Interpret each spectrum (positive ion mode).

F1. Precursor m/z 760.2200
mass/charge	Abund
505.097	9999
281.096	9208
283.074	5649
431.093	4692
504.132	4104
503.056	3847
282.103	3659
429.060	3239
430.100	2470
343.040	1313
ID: Reads as siloxane background ion. A better scan would help confirm this. (p = 0.93). Observed at 1354 s.

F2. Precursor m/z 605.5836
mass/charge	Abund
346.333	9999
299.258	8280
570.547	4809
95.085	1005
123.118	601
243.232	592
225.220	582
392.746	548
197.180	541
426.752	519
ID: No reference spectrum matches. No formula scored well. Precursor loses H2O + NH3 to 570.547. Fragments with one fitting formula: 95.085 C7H11+. Observed at 1356 s.

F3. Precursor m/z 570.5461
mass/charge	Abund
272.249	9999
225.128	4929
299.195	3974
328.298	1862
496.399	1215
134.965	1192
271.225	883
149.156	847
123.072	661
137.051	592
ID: Best ion formula, uncertain: C35H72NO4+. A better scan would help confirm this. (p = 0.57). Observed at 1356 s.
Peak assignments: 272.249 = C20H32+•

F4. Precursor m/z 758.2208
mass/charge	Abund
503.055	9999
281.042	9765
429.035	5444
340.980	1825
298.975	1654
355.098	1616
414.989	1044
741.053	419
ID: Reads as siloxane background ion. A better scan would help confirm this. (p = 0.93). Observed at 1362 s.

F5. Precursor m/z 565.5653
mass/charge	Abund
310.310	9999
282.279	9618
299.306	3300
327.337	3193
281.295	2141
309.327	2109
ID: [M+H]+ of C36H72N2O2; probably N-[2-(hexadecanoylamino)ethyl]octadecanamide, CCCCCCCCCCCCCCCCCC(=O)NCCNC(=O)CCCCCCCCCCCCCCC or a near isomer. Class: Fatty Acyls. (p = 0.73). Observed at 1368 s.
Peak assignments: 327.337 = C20H43N2O+; 310.310 = C20H40NO+; 309.327 = C20H41N2+; 299.306 = C18H39N2O+; 282.279 = C18H36NO+; 281.295 = C18H37N2+
Structure candidates for C36H72N2O2 [M+H]+, most likely first: 0.73 N-[2-(hexadecanoylamino)ethyl]octadecanamide, CCCCCCCCCCCCCCCCCC(=O)NCCNC(=O)CCCCCCCCCCCCCCC; 0.27 not listed

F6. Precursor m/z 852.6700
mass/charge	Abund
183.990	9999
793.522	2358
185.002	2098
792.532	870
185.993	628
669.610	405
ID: Best ion formula, uncertain: C50H93NO7P+. The selected precursor is its M+2 isotope peak. Observed at 1373 s.

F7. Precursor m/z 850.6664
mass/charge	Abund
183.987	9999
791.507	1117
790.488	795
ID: Best ion formula, uncertain: C50H93NO7P+. A better scan would help confirm this. Observed at 1381 s.

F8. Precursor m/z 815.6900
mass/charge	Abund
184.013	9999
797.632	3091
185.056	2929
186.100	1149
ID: A weak lead: SM 42:2;O2, C47H93N2O6P, [M+H]+. The selected precursor is its M+2 isotope peak. (p = 0.50). Observed at 1394 s.

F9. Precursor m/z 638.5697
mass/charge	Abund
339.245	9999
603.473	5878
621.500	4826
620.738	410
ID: Best ion formula, uncertain: C39H76NO5+. A better scan would help confirm this. Much of the strong signal is not assigned to this ion. Observed at 1397 s.

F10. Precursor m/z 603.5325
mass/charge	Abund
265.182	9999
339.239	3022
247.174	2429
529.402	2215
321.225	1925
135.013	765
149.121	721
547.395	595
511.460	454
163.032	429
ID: Composition C39H71O4+; not identified further. A better scan would help confirm this. Observed at 1397 s.

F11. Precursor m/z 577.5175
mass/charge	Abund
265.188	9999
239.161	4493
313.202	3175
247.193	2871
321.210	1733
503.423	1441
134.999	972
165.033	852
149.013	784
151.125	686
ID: Composition C37H69O4+; not identified further. A better scan would help confirm this. Much of the strong signal is not assigned to this ion. Observed at 1399 s.

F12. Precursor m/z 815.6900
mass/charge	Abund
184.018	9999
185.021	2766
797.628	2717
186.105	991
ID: Best ion formula, uncertain: C47H94N2O6P+. The selected precursor is its M+2 isotope peak. Observed at 1403 s.

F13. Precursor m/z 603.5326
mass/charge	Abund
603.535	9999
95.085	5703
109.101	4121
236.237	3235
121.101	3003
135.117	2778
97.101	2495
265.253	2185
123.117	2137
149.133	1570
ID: Likely formula C39H72O5 ([M+H-H2O]+, ion C39H71O4+). Class: Glycerolipids. (p = 0.87). Observed at 1407 s.
Peak assignments: 603.535 = C39H71O4+ (precursor); 265.253 = C18H33O+; 149.133 = C11H17+; 135.117 = C10H15+; 123.117 = C9H15+; 121.101 = C9H13+; 109.101 = C8H13+; 97.101 = C7H13+; 95.085 = C7H11+

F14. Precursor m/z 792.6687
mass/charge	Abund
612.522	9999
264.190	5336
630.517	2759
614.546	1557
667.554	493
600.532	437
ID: Likely the lipid HexCer 42:2;O2 (C48H91NO8, [M+H-H2O]+). A better scan would help confirm this. (p = 0.76). Observed at 1408 s.
Peak assignments: 612.522 = C36H70NO6+

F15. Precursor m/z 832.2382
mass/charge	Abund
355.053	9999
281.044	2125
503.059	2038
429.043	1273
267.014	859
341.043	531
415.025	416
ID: Reads as siloxane background ion. A better scan would help confirm this. (p = 0.93). Observed at 1411 s.

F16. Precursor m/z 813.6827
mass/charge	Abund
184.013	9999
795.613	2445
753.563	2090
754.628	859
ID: Best ion formula, uncertain: C47H94N2O6P+. A better scan would help confirm this. (p = 0.69). Observed at 1413 s.

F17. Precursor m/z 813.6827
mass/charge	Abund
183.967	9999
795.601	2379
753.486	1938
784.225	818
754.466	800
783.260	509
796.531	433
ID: Best ion formula, uncertain: C47H94N2O6P+. A better scan would help confirm this. Observed at 1423 s.

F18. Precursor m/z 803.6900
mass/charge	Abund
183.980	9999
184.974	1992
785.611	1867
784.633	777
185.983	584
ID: Best ion formula, uncertain: C46H94N2O6P+. The selected precursor is its M+2 isotope peak. Observed at 1432 s.

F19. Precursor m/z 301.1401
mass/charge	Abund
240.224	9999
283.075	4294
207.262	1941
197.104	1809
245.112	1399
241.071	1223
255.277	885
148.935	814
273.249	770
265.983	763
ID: Composition C16H22NaO4+; not identified further. This ion alone may not settle the call. Observed at 1444 s.

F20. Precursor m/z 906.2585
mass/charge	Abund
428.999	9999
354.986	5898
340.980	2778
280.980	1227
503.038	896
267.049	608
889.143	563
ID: Reads as siloxane background ion. A better scan would help confirm this. (p = 0.93). Observed at 1449 s.

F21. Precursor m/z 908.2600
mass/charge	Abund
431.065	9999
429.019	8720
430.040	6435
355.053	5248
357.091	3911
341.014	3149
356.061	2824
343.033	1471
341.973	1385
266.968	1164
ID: Reads as siloxane background ion. A better scan would help confirm this. (p = 0.93). Observed at 1449 s.

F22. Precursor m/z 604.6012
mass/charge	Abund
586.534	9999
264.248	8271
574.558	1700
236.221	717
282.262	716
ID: Composition C40H78NO2+; not identified further. A better scan would help confirm this. Much of the strong signal is not assigned to this ion. Observed at 1466 s.

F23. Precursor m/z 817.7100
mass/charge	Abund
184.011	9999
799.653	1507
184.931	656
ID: Best ion formula, uncertain: C47H98N2O6P+. A better scan would help confirm this. Observed at 1469 s.

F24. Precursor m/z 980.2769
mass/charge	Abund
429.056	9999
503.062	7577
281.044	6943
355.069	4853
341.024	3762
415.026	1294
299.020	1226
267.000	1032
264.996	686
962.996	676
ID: Likely formula C45H51NO22 ([M+Na]+, ion C45H51NNaO22+). A better scan would help confirm this. (p = 0.91). Observed at 1471 s.
Peak assignments: 415.026 = C17H12NaO11+; 355.069 = C18H13NO7+•; 281.044 = C16H9O5+

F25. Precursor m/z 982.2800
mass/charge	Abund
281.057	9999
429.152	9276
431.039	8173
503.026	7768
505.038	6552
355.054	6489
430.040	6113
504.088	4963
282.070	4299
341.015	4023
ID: Best ion formula, uncertain: C43H52NO25+. A better scan would help confirm this. (p = 0.75). Observed at 1471 s.
Peak assignments: 505.038 = C25H13O12+; 430.040 = C19H12NO11+; 429.152 = C23H25O8+; 341.015 = C13H9O11+

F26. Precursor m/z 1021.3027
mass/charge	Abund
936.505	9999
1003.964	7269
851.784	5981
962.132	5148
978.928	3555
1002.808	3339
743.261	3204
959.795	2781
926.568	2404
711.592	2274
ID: Best ion formula, uncertain: C47H54N2NaO22+. This ion alone may not settle the call. Much of the strong signal is not assigned to this ion. Observed at 1472 s.

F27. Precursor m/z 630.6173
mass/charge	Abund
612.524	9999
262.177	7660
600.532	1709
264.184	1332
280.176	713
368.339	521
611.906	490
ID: Best ion formula, uncertain: C42H80NO2+. A better scan would help confirm this. Much of the strong signal is not assigned to this ion. Observed at 1474 s.

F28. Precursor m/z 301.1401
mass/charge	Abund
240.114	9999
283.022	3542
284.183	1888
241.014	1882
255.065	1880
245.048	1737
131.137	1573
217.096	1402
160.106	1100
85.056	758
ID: Best ion formula, uncertain: C16H22NaO4+. A better scan would help confirm this. Observed at 1478 s.

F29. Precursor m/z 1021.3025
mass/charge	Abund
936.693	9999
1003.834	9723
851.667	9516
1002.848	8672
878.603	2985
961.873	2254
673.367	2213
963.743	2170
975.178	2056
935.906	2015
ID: Best ion formula, uncertain: C47H54N2NaO22+. This ion alone may not settle the call. Observed at 1483 s.

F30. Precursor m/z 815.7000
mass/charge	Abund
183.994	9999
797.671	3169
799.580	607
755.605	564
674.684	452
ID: Composition C47H96N2O6P+; not identified further. A better scan would help confirm this. Observed at 1491 s.

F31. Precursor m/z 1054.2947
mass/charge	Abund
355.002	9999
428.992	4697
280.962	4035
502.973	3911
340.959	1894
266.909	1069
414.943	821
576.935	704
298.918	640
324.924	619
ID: Reads as siloxane background ion. A better scan would help confirm this. (p = 0.93). Observed at 1496 s.

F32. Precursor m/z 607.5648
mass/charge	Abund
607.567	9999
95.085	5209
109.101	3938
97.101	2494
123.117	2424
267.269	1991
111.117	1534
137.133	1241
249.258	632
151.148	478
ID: Composition C39H75O4+; not identified further. Class: Glycerolipids. (p = 1.00). Observed at 1497 s.
Peak assignments: 607.567 = C39H75O4+ (precursor); 267.269 = C18H35O+; 249.258 = C18H33+; 151.148 = C11H19+; 137.133 = C10H17+; 123.117 = C9H15+; 111.117 = C8H15+; 109.101 = C8H13+; 97.101 = C7H13+; 95.085 = C7H11+

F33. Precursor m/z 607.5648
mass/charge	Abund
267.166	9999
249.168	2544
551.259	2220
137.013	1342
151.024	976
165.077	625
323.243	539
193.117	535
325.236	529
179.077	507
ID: Composition C39H75O4+; not identified further. A better scan would help confirm this. Observed at 1497 s.

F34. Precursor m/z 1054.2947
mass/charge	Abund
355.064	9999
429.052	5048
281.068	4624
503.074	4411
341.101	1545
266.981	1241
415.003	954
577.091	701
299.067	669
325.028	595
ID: Reads as siloxane background ion. A better scan would help confirm this. (p = 0.93). Observed at 1504 s.

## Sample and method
MS platform: LTQ Velos ETD
Run type: pooled QC
Method: LC-MS/MS lipidomics positive mode
Study: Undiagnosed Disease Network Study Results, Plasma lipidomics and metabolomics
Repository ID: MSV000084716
